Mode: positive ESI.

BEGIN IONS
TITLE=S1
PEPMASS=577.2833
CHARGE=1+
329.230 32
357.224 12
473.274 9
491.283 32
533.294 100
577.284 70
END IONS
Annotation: C25H46NaO13+; most likely C25H46O13 as [M+Na]+. No structure assigned. Estimated probability 0.76. RT = 3.8 min.
Assigned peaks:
577.284 precursor
533.294 C24H46NaO11+ loss of CO2
491.283 C22H44NaO10+ loss of C3H2O3
357.224 C17H34NaO6+
329.230 C16H34NaO5+

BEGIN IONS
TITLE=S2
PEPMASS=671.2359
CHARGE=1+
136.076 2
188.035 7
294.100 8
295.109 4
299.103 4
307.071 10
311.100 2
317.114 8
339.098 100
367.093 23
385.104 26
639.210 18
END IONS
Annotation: Ion formula probably C35H35N4O10+. Estimated probability 0.70. RT = 3.6 min.
Assigned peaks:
639.210 C34H31N4O9+ loss of CH4O
385.104 C19H17N2O7+
367.093 C19H15N2O6+
339.098 C18H15N2O5+
317.114 C16H17N2O5+
307.071 C17H11N2O4+
299.103 C16H15N2O4+
188.035 C10H6NO3+

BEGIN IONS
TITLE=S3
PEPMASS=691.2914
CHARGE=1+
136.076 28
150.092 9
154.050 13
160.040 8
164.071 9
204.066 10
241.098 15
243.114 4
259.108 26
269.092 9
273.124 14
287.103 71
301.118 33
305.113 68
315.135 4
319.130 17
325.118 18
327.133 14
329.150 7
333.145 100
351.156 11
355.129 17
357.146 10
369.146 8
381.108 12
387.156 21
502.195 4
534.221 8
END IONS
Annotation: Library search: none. No formula scored well. By mass alone: 154.050 C7H8NO3+, 150.092 C9H12NO+, 136.076 C8H10NO+. RT = 3.7 min

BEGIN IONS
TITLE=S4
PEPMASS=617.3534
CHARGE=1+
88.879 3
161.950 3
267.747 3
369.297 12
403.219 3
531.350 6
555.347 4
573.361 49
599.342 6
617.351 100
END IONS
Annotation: C29H54NaO12+; most likely C29H54O12 as [M+Na]+. No structure assigned. Estimated probability 0.75. RT = 3.7 min.
Assigned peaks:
617.351 precursor
599.342 C29H52NaO11+ loss of H2O
573.361 C28H54NaO10+ loss of CO2
531.350 C26H52NaO9+ loss of C3H2O3
403.219 C16H35O11+
369.297 C20H42NaO4+

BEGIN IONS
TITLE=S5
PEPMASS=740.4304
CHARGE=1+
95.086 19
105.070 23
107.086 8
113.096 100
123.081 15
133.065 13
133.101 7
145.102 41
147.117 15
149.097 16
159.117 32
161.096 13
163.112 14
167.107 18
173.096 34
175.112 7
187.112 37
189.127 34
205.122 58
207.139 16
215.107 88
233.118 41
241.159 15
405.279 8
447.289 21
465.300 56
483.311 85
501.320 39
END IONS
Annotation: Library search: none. No formula scored well. By mass alone: 163.112 C11H15O+, 159.117 C12H15+, 149.097 C10H13O+, 147.117 C11H15+, 145.102 C11H13+, 133.101 C10H13+, 123.081 C8H11O+, 113.096 C7H13O+, 107.086 C8H11+, 105.070 C8H9+, 95.086 C7H11+. RT = 3.8 min

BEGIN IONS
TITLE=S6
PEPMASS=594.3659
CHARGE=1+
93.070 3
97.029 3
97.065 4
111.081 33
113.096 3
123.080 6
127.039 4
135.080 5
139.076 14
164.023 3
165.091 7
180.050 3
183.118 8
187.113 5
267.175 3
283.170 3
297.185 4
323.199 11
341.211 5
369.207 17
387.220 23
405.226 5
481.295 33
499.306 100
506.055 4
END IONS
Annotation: [M+NH4]+ of C32H48O9; a weak lead is CC(=O)OC(C)(C)C=CC(=O)C(C)(O)C1C(O)CC2(C)C3C(O)C=C4C(CC(O)C(O)C4(C)C)C3(C)C(=O)CC12C or something close to it. Estimated probability 0.50. RT = 3.7 min.
Structure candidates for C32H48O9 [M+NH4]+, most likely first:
CC(=O)OC(C)(C)C=CC(=O)C(C)(O)C1C(O)CC2(C)C3C(O)C=C4C(CC(O)C(O)C4(C)C)C3(C)C(=O)CC12C (0.34)
CC(=O)OC1C(C(C)(O)C(=O)C=CC(C)(C)O)C2(C)CC(=O)C3(C)C4CC(O)C(O)C(C)(C)C4=CCC3C2(C)C1O (0.05)
CC(=O)OC(C)(C)C=CC(=O)C(C)(O)C1C(O)CC2(C)C3CC=C(C(C)C)C(CC(=O)CO)C3(CO)C(=O)CC12C (0.04)
CC(=O)OC1C(O)C(C(C)(O)C(=O)C=CC(C)(C)O)C2(C)CC(=O)C3(C)C4CC(O)C(O)C(C)(C)C4=CCC3C12C (0.04)
not listed (0.53)
Assigned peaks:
499.306 C30H43O6+ loss of C2H9NO3
481.295 C30H41O5+ loss of C2H11NO4
341.211 C22H29O3+
297.185 C20H25O2+
187.113 C13H15O+
183.118 C14H15+
165.091 C10H13O2+
139.076 C8H11O2+
135.080 C9H11O+
123.080 C8H11O+
111.081 C7H11O+

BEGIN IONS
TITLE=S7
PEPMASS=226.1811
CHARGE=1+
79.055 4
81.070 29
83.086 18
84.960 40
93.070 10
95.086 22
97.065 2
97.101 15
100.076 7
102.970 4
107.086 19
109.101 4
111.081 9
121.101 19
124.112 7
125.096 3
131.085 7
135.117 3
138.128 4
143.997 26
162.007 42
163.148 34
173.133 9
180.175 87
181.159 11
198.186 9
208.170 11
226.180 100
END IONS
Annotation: Ion formula probably C13H24NO2+. Estimated probability 0.80. RT = 3.7 min.
Assigned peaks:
226.180 precursor
208.170 C13H22NO+ loss of H2O
198.186 C12H24NO+ loss of CO
181.159 C12H21O+ loss of CH3NO
180.175 C12H22N+ loss of CH2O2
173.133 C13H17+ loss of 2 H2O + NH3
163.148 C12H19+ loss of CH5NO2
138.128 C9H16N+ loss of C4H8O2
131.085 C10H11+ loss of C3H13NO2
124.112 C8H14N+ loss of C5H10O2
121.101 C9H13+ loss of C4H11NO2
111.081 C7H11O+ loss of C6H13NO
109.101 C8H13+ loss of C5H11NO2
107.086 C8H11+ loss of C5H13NO2
100.076 C5H10NO+ loss of C8H14O
97.101 C7H13+ loss of C6H11NO2
95.086 C7H11+ loss of C6H13NO2
93.070 C7H9+ loss of C6H15NO2
83.086 C6H11+ loss of C7H13NO2
81.070 C6H9+ loss of C7H15NO2
79.055 C6H7+ loss of C7H17NO2

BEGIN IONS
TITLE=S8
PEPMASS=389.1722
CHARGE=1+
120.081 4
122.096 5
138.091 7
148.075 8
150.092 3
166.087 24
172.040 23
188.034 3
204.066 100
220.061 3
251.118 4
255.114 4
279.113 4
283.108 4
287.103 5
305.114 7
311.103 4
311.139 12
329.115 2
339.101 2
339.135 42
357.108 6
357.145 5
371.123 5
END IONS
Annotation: Ion formula probably C20H25N2O6+. Estimated probability 0.65. RT = 3.6 min.
Assigned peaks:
357.145 C19H21N2O5+ loss of CH4O
339.135 C19H19N2O4+ loss of CH6O2
311.139 C18H19N2O3+ loss of C2H6O3
311.103 C17H15N2O4+ loss of C3H10O2
305.114 C15H17N2O5+ loss of C5H8O
287.103 C15H15N2O4+ loss of C5H10O2
283.108 C16H15N2O3+ loss of C4H10O3
204.066 C11H10NO3+ loss of C9H15NO3
172.040 C10H6NO2+
166.087 C9H12NO2+
148.075 C9H10NO+
138.091 C8H12NO+
122.096 C8H12N+

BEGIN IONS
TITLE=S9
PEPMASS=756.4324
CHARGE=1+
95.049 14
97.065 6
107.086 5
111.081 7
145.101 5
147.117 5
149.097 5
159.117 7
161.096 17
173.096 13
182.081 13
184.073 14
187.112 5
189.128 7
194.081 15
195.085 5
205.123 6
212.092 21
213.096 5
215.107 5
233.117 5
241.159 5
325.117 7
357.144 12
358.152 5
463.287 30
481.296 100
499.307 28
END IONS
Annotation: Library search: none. Formula candidates: C42H62NO11+ 0.51. The first would be C42H61NO11 as [M+H]+. Assuming C42H62NO11+: peaks explained: 499.307 C30H43O6+, 481.296 C30H41O5+, 463.287 C30H39O4+, 241.159 C17H21O+, 233.117 C14H17O3+, 215.107 C14H15O2+, 212.092 C10H14NO4+, 205.123 C13H17O2+, 194.081 C10H12NO3+, 189.128 C13H17O+, 187.112 C13H15O+, 182.081 C9H12NO3+, 173.096 C12H13O+, 161.096 C11H13O+, 159.117 C12H15+, 149.097 C10H13O+, 147.117 C11H15+, 145.101 C11H13+, 111.081 C7H11O+, 107.086 C8H11+, 97.065 C6H9O+, 95.049 C6H7O+. RT = 3.7 min

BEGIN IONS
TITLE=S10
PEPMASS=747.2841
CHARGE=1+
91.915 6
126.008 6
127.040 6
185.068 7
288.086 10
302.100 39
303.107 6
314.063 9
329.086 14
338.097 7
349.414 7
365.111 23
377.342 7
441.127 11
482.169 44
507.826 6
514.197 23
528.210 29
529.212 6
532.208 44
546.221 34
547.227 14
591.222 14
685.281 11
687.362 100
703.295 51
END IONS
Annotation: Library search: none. No formula scored well. Neutral losses: CO2 to 703.295. By mass alone: 127.040 C6H7O3+. RT = 3.7 min

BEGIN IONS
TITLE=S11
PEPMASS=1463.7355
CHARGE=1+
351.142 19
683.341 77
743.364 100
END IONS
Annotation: Ion formula probably C76H112NaO26+. Much of the strong signal is not assigned to this ion. RT = 3.7 min

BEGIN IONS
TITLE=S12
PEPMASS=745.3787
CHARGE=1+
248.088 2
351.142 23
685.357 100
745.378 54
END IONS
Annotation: C38H58NaO13+; most likely C38H58O13 as [M+Na]+. No structure assigned. Estimated probability 0.74. RT = 3.8 min.
Structure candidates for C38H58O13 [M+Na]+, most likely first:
Arvenin II, CC(=O)OC(C)(C)CCC(=O)C(C)(O)C1C(O)CC2(C)C3CC=C4C(CC(OC5OC(CO)C(O)C(O)C5O)C(=O)C4(C)C)C3(C)C(=O)CC12C (0.17)
not listed (0.83)
Assigned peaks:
745.378 precursor
685.357 C36H54NaO11+ loss of C2H4O2
351.142 C16H24NaO7+

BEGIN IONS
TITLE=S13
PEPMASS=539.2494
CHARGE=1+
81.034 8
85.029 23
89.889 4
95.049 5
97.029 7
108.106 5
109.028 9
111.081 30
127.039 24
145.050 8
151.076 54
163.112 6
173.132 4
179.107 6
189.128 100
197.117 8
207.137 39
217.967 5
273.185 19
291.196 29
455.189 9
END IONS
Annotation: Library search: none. No formula scored well. By mass alone: 163.112 C11H15O+, 151.076 C9H11O2+, 145.050 C6H9O4+, 127.039 C6H7O3+, 111.081 C7H11O+, 109.028 C6H5O2+, 97.029 C5H5O2+, 85.029 C4H5O2+, 81.034 C5H5O+. RT = 3.7 min

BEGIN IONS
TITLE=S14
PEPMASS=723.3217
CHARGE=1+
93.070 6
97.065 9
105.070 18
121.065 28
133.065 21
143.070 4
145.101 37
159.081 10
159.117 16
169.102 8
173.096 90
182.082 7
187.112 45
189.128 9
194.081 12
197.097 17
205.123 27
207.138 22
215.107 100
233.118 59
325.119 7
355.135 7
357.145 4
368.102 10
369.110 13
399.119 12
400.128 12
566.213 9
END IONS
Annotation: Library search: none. No formula scored well. By mass alone: 169.102 C13H13+, 159.117 C12H15+, 145.101 C11H13+, 121.065 C8H9O+, 105.070 C8H9+, 97.065 C6H9O+, 93.070 C7H9+. RT = 3.7 min

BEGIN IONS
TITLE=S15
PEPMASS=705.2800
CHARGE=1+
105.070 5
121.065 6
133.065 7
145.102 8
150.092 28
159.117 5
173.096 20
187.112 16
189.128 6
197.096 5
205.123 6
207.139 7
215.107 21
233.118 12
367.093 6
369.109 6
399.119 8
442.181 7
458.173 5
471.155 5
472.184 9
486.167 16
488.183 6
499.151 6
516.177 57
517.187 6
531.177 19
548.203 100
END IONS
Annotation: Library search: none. No formula scored well. By mass alone: 150.092 C9H12NO+, 145.102 C11H13+, 121.065 C8H9O+, 105.070 C8H9+. RT = 3.6 min

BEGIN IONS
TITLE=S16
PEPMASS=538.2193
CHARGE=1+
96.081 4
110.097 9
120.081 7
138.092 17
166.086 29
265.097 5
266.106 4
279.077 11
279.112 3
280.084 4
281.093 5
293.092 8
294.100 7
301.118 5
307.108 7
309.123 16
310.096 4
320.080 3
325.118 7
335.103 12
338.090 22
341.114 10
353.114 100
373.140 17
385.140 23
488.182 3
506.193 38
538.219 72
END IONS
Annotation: C28H32N3O8+; most likely C28H31N3O8 as [M+H]+. No structure assigned. Likely class: Tetrapyrroles and derivatives. Estimated probability 0.82. RT = 3.8 min.
Assigned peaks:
538.219 precursor
506.193 C27H28N3O7+ loss of CH4O
385.140 C20H21N2O6+ loss of C8H11NO2
373.140 C19H21N2O6+ loss of C9H11NO2
353.114 C19H17N2O5+ loss of C9H15NO3
341.114 C18H17N2O5+ loss of C10H15NO3
338.090 C18H14N2O5+•
335.103 C19H15N2O4+
325.118 C18H17N2O4+
309.123 C18H17N2O3+
307.108 C18H15N2O3+
301.118 C16H17N2O4+
293.092 C17H13N2O3+
281.093 C16H13N2O3+
279.077 C16H11N2O3+
265.097 C16H13N2O2+
166.086 C9H12NO2+
138.092 C8H12NO+
120.081 C8H10N+
110.097 C7H12N+

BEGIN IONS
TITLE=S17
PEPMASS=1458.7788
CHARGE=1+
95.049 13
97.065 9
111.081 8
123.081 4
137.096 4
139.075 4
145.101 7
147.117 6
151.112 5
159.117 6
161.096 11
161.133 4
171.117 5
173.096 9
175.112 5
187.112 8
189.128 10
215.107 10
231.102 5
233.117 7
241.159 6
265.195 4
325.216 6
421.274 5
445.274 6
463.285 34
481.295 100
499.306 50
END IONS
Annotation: [2M+NH4]+ of C38H56O13; a weak lead is Cucurbitacin B 2-O-beta-D-glucoside, CC(=O)OC(C)(C)C=CC(=O)C(C)(O)C1C(O)CC2(C)C3CC=C4C(CC(OC5OC(CO)C(O)C(O)C5O)C(=O)C4(C)C)C3(C)C(=O)CC12C or something close to it. Likely class: Steroids and steroid derivatives. Another ion of the same compound would help confirm this. Estimated probability 0.67. RT = 3.7 min.
Assigned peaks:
499.306 C30H43O6+
481.295 C30H41O5+
463.285 C30H39O4+
445.274 C30H37O3+
421.274 C28H37O3+
325.216 C22H29O2+
265.195 C20H25+
241.159 C17H21O+
233.117 C14H17O3+
231.102 C14H15O3+
215.107 C14H15O2+
189.128 C13H17O+
187.112 C13H15O+
175.112 C12H15O+
173.096 C12H13O+
171.117 C13H15+
161.133 C12H17+
161.096 C11H13O+
159.117 C12H15+
151.112 C10H15O+
147.117 C11H15+
145.101 C11H13+
137.096 C9H13O+
123.081 C8H11O+
111.081 C7H11O+
97.065 C6H9O+
95.049 C6H7O+

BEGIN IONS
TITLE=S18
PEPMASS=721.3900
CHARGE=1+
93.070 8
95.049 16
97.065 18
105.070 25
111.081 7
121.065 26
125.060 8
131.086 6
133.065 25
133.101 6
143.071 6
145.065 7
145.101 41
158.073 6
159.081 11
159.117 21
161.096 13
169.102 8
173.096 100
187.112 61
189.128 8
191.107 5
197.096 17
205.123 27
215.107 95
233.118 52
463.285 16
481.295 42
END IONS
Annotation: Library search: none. Formula candidates: C49H53O5+ 0.13. By mass alone: 169.102 C13H13+, 159.117 C12H15+, 145.101 C11H13+, 143.071 C7H11O3+, 133.101 C10H13+, 131.086 C10H11+, 125.060 C7H9O2+, 121.065 C8H9O+, 111.081 C7H11O+, 105.070 C8H9+, 97.065 C6H9O+, 95.049 C6H7O+, 93.070 C7H9+. RT = 3.7 min

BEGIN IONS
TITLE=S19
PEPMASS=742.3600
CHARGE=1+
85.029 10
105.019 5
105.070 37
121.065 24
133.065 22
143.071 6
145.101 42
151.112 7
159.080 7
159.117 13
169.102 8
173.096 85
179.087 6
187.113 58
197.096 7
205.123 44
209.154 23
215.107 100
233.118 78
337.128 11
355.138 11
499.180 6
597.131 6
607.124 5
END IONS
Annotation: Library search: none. Formula candidates: C43H52NO10+ 0.45. By mass alone: 169.102 C13H13+, 159.117 C12H15+, 151.112 C10H15O+, 145.101 C11H13+, 121.065 C8H9O+, 105.070 C8H9+, 105.019 C3H5O4+, 85.029 C4H5O2+. RT = 3.8 min

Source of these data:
Sample origin: Cucumis melo
Mass spectrometer: q-exactive
Study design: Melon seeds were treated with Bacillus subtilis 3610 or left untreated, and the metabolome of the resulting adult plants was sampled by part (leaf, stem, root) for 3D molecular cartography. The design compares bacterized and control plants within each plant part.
Material: leaf
Treatment: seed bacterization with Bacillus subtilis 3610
Time: 45 days plant
Project: Bacterized plants 2 - control and 3610
Accession: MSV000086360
